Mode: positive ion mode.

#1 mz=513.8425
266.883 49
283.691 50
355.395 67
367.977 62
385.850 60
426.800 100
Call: Reads as inorganic or metal-containing ion. (p = 0.65). Eluted at 48.6 min. Collision energy 30.

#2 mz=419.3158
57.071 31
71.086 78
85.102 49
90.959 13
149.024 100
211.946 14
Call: Ion C26H43O4+, likely [M+H]+ of C26H42O4; structure open. Likely class: Benzene and substituted derivatives. (p = 0.98). Eluted at 48.7 min. Collision energy 30.
Candidates for C26H42O4 [M+H]+, with the chance of each: 30% Diisononyl phthalate, CC(C)CCCCCCOC(=O)c1ccccc1C(=O)OCCCCCCC(C)C | 5% Bis(3,5,5-trimethylhexyl) phthalate, CC(CCOC(=O)c1ccccc1C(=O)OCCC(C)CC(C)(C)C)CC(C)(C)C | 3% bis(2,4-dimethylheptyl) benzene-1,2-dicarboxylate, CCCC(C)CC(C)COC(=O)c1ccccc1C(=O)OCC(C)CC(C)CCC | 62% none of these

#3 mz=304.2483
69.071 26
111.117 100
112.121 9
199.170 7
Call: Likely 2,2,4-Trimethyl-1,3-pentadienol diisobutyrate, CC(C)C(=O)OCC(C)(C)C(OC(=O)C(C)C)C(C)C (C16H30O4, [M+NH4]+). Likely class: Carboxylic acids and derivatives. (p = 0.87). Eluted at 48.8 min. Collision energy 30.
Candidates for C16H30O4 [M+NH4]+, with the chance of each: 87% 2,2,4-Trimethyl-1,3-pentadienol diisobutyrate, CC(C)C(=O)OCC(C)(C)C(OC(=O)C(C)C)C(C)C | 4% (3-butanoyloxy-2,2,4-trimethylpentyl) butanoate, CCCC(=O)OCC(C)(C)C(OC(=O)CCC)C(C)C | 9% none of these

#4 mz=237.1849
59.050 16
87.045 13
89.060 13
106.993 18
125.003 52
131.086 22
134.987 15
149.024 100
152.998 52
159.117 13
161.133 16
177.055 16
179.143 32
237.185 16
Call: Ion C15H25O2+, likely [M+H]+ of C15H24O2; structure open. Some main peaks are unassigned, so the spectrum may be mixed. The spectrum may be mixed. Eluted at 48.8 min. Collision energy 30.

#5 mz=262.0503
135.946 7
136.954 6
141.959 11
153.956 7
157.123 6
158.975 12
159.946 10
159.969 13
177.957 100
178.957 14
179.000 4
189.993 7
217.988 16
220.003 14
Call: Probably not a sample metabolite as such: iron adduct ion, FeC9H18O5+. (p = 0.86). Eluted at 48.8 min. Collision energy 30.

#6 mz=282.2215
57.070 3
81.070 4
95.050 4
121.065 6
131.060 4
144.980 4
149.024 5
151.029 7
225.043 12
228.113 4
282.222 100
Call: Reads as siloxane background ion. This scan alone may not settle the call. (p = 0.93). Eluted at 48.8 min. Collision energy 30.

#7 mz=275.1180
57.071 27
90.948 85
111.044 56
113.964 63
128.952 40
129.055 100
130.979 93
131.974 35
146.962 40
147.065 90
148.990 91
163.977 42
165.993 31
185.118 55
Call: Probably not a sample metabolite as such: iron adduct ion, FeC11H25NO3+. (p = 0.91). Eluted at 48.9 min. Collision energy 30.

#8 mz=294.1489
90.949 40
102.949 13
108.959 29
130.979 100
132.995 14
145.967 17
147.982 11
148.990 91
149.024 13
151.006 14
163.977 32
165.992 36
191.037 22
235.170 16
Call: Probably not a sample metabolite as such: iron adduct ion, FeC12H30O4+. (p = 0.83). Eluted at 48.9 min. Collision energy 30.

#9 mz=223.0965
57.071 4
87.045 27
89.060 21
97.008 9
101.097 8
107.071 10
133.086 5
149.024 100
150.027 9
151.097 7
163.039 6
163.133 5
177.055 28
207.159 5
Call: Likely Diethyl phthalate, CCOC(=O)c1ccccc1C(=O)OCC (C12H14O4, [M+H]+). Likely class: Benzene and substituted derivatives. (p = 0.85). Eluted at 48.9 min. Collision energy 30.
Candidates for C12H14O4 [M+H]+, with the chance of each: 85% Diethyl phthalate, CCOC(=O)c1ccccc1C(=O)OCC | 15% none of these

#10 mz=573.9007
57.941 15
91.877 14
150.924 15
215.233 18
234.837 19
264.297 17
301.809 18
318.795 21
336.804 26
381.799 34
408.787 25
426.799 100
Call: Reads as inorganic or metal-containing ion. (p = 0.65). Eluted at 48.9 min. Collision energy 30.

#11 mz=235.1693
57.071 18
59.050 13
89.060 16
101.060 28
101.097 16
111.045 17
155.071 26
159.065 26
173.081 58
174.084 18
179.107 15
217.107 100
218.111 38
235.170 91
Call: Tentative composition C15H23O2+. The call may need more than this one scan. Some main peaks are unassigned, so the spectrum may be mixed. The spectrum may be mixed. Eluted at 48.9 min. Collision energy 30.

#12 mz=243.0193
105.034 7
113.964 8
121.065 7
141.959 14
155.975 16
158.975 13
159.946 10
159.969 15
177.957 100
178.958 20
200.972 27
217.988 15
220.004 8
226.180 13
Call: Reads as inorganic or metal-containing ion. (p = 0.80). Eluted at 49.0 min. Collision energy 30.

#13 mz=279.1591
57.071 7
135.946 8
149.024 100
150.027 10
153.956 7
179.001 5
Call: Tentative composition C16H23O4+. The call may need more than this one scan. (p = 0.83). Eluted at 49.1 min. Collision energy 30.
Candidates for C16H22O4 [M+H]+, with the chance of each: 30% Dibutyl phthalate, CCCCOC(=O)c1ccccc1C(=O)OCCCC | 7% Diisobutyl phthalate, CC(C)COC(=O)c1ccccc1C(=O)OCC(C)C | 63% none of these

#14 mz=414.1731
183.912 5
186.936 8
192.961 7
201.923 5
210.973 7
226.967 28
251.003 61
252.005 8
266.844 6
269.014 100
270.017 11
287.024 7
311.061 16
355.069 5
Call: Probably not a sample metabolite as such: iron adduct ion, FeC16H38O6S+. (p = 0.77). Eluted at 49.1 min. Collision energy 30.

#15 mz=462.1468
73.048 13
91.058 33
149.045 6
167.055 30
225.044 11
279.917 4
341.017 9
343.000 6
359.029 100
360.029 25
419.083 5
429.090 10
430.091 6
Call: Reads as siloxane background ion. (p = 0.95). Eluted at 49.1 min. Collision energy 30.

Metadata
Source given for the study: Reticulitermes speratus
Mass spectrometer: Q Exactive
Run details: isolate: QF_MT552; tissue: Queen food; organism: Reticulitermes speratus
